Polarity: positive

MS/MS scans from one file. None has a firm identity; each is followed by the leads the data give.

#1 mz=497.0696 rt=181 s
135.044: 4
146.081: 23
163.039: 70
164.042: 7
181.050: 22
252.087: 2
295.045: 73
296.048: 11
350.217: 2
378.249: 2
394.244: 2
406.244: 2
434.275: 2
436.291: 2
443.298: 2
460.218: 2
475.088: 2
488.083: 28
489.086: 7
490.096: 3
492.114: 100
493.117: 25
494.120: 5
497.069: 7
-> Tentative composition C22H18NaO12+. Much of the strong signal is not assigned to this ion.

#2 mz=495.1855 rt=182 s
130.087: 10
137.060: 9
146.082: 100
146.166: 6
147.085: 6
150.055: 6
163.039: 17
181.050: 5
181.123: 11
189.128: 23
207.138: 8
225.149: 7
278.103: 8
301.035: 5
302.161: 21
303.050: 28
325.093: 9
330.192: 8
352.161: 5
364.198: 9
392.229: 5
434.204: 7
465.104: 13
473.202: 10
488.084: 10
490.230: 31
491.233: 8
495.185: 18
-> Composition C22H32NaO11+; not identified further. A better scan would help confirm this. Much of the strong signal is not assigned to this ion.

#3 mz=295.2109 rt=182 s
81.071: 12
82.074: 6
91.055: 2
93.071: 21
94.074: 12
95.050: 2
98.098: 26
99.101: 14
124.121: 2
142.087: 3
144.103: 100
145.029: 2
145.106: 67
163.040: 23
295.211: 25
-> By mass alone: 144.103 C7H14NO2+, 98.098 C6H12N+, 93.071 C7H9+, 81.071 C6H9+.

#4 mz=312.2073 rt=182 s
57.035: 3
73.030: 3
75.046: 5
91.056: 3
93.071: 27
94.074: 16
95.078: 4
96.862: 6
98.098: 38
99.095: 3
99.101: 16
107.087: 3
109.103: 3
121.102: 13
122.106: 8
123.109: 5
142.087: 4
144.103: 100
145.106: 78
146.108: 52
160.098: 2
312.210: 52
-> By mass alone: 121.102 C9H13+, 98.098 C6H12N+, 93.071 C7H9+.

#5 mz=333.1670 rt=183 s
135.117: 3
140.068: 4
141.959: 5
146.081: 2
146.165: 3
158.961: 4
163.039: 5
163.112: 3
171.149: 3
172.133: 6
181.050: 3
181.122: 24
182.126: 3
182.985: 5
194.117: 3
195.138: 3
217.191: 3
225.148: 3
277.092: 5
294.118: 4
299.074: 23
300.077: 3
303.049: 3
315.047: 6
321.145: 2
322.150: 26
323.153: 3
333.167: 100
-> Tentative composition C15H21N6O3+. A better scan would help confirm this.

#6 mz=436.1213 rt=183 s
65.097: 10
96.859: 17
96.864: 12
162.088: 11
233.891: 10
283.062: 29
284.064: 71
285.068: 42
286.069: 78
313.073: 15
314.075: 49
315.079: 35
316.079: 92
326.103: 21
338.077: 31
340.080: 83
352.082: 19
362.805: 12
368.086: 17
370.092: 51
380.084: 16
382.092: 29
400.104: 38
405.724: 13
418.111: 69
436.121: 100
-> Probably not a sample metabolite as such: iron adduct ion, FeC17H32O7S+.

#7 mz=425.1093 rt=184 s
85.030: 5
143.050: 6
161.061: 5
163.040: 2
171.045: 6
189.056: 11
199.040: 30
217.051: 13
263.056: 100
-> Tentatively O=c1oc(C=Cc2ccc(O)c(O)c2)cc(O)c1OC1OC(CO)C(O)C(O)C1O or a related isomer (C19H20O11, [M+H]+).
Structure candidates for C19H20O11 [M+H]+, most likely first: O=c1oc(C=Cc2ccc(O)c(O)c2)cc(O)c1OC1OC(CO)C(O)C(O)C1O: 16%; O=c1oc(C=Cc2ccc(O)c(O)c2)cc(OC2OC(CO)C(O)C(O)C2O)c1O (in silico): 4%; something else: 80%
Peak assignments: 85.030 C4H5O2+; 143.050 C10H7O+; 161.061 C10H9O2+; 171.045 C11H7O2+; 189.056 C11H9O3+; 199.040 C12H7O3+; 217.051 C12H9O4+; 263.056 C13H11O6+

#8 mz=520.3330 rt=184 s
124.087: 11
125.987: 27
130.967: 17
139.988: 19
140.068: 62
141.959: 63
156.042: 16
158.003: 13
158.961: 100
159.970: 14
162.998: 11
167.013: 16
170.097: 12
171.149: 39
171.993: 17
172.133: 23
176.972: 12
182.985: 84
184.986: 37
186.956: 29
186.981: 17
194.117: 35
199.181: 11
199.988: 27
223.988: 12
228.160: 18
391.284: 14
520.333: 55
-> By mass alone: 170.097 C12H12N+, 124.087 C6H10N3+.

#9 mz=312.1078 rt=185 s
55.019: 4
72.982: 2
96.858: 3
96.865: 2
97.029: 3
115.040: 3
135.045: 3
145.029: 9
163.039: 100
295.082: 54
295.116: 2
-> Ion C14H18NO7+, likely [M+NH4]+ of C14H14O7; structure open.
Structure candidates for C14H14O7 [M+NH4]+, most likely first: O=C(C=Cc1ccc(O)c(O)c1)OCC1OC(=O)CC1O (in silico): 7%; vittarilide-B, CC1OC(=O)C(O)C1OC(=O)C=Cc1ccc(O)c(O)c1: 4%; CC1(C(=O)O)OC1COC(=O)C=Cc1ccc(O)c(O)c1: 4%; CC1(O)C(=O)OCC1OC(=O)C=Cc1ccc(O)c(O)c1: 3%; something else: 82%
Peak assignments: 55.019 C3H3O+; 145.029 C9H5O2+; 163.039 C9H7O3+; 295.082 C14H15O7+

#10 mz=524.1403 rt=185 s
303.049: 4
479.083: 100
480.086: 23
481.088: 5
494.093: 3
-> Ion C23H26NO13+, likely [M+NH4]+ of C23H22O13; structure open. Class: Flavonoids. A better scan would help confirm this.
Peak assignments: 479.083 C21H19O13+

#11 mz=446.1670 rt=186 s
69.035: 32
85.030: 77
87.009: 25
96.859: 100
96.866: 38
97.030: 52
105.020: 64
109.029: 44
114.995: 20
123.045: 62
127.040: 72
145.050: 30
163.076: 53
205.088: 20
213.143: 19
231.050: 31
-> Ion C19H28NO11+, likely [M+NH4]+ of C19H24O11; structure open.
Structure candidates for C19H24O11 [M+NH4]+, most likely first: CC(=O)CCc1ccc(OC2OC(COC(=O)CC(=O)O)C(O)C(O)C2O)c(O)c1 (in silico): 6%; CC(=O)CCc1ccc(O)c(OC2OC(COC(=O)CC(=O)O)C(O)C(O)C2O)c1 (in silico): 4%; something else: 90%
Peak assignments: 69.035 C4H5O+; 85.030 C4H5O2+; 87.009 C3H3O3+; 97.030 C5H5O2+; 105.020 C3H5O4+; 109.029 C6H5O2+; 123.045 C7H7O2+; 127.040 C6H7O3+; 145.050 C6H9O4+; 163.076 C10H11O2+; 231.050 C9H11O7+

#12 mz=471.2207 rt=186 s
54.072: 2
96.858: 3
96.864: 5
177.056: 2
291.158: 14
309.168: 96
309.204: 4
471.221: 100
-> Tentative composition C21H36NaO10+.
Peak assignments: 291.158 C15H24NaO4+; 309.168 C15H26NaO5+; 309.204 C16H30NaO4+; 471.221 precursor

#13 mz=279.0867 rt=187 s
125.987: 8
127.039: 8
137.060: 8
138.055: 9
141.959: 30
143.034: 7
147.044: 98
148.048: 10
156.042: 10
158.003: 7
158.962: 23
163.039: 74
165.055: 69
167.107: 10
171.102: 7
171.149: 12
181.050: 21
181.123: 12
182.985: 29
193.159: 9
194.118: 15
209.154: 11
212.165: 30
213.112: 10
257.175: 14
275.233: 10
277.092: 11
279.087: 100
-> Tentative composition C14H15O6+.
Peak assignments: 127.039 C6H7O3+; 137.060 C8H9O2+; 143.034 C6H7O4+; 147.044 C9H7O2+; 156.042 C7H8O4+•; 163.039 C9H7O3+; 165.055 C9H9O3+; 181.050 C9H9O4+; 279.087 precursor

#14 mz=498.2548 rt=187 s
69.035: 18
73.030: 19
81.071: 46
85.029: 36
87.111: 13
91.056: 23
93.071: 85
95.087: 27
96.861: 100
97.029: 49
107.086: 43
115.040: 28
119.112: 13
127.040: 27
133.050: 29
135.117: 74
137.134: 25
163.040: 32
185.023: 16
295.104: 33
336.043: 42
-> Ion C21H40NO12+, likely [M+NH4]+ of C21H36O12; structure open.
Peak assignments: 73.030 C3H5O2+; 81.071 C6H9+; 85.029 C4H5O2+; 91.056 C7H7+; 93.071 C7H9+; 95.087 C7H11+; 97.029 C5H5O2+; 107.086 C8H11+; 115.040 C5H7O3+; 127.040 C6H7O3+; 133.050 C5H9O4+; 135.117 C10H15+; 137.134 C10H17+; 163.040 C9H7O3+; 295.104 C11H19O9+

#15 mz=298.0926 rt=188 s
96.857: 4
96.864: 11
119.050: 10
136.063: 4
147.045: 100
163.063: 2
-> Tentative composition C13H16NO7+.
Peak assignments: 119.050 C8H7O+; 147.045 C9H7O2+

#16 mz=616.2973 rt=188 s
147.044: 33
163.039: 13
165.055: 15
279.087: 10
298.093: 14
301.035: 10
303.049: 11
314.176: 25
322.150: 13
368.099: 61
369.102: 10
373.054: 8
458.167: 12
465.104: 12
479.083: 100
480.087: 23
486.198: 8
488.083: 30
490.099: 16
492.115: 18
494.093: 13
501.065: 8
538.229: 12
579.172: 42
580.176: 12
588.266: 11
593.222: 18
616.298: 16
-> Composition C29H46NO13+; not identified further. A better scan would help confirm this. Much of the strong signal is not assigned to this ion.

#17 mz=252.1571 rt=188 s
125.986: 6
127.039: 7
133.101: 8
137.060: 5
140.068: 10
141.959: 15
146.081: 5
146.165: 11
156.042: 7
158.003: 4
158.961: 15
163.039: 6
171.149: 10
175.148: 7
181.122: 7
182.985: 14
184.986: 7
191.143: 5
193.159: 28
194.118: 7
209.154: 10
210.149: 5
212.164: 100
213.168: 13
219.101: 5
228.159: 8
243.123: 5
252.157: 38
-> By mass alone: 146.165 C7H20N3+.

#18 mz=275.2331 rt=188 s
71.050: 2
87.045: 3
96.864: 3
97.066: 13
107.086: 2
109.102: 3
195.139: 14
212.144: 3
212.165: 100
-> Tentative composition C14H31N2O3+.
Peak assignments: 97.066 C6H9O+; 212.165 C12H22NO2+

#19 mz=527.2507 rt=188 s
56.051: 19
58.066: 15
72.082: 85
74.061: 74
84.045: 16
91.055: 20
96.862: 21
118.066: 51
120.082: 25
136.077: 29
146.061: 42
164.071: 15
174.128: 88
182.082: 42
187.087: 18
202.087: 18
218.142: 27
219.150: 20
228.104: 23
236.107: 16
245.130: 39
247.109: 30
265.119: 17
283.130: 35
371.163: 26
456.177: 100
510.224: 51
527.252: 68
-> Tentative composition C27H35N4O7+.
Peak assignments: 56.051 C3H6N+; 58.066 C3H8N+; 72.082 C4H10N+; 74.061 C3H8NO+; 84.045 C4H6NO+; 91.055 C7H7+; 118.066 C8H8N+; 120.082 C8H10N+; 136.077 C8H10NO+; 146.061 C9H8NO+; 164.071 C9H10NO2+; 174.128 C12H16N+; 182.082 C9H12NO3+; 187.087 C11H11N2O+; 202.087 C12H12NO2+; 218.142 C13H18N2O+•; 219.150 C13H19N2O+; 228.104 C14H14NO2+; 236.107 C14H12N4+•; 245.130 C14H17N2O2+; 247.109 C13H15N2O3+; 265.119 C13H17N2O4+; 283.130 C13H19N2O5+; 371.163 C20H23N2O5+; 456.177 C23H26N3O7+; 510.224 C27H32N3O7+; 527.252 precursor
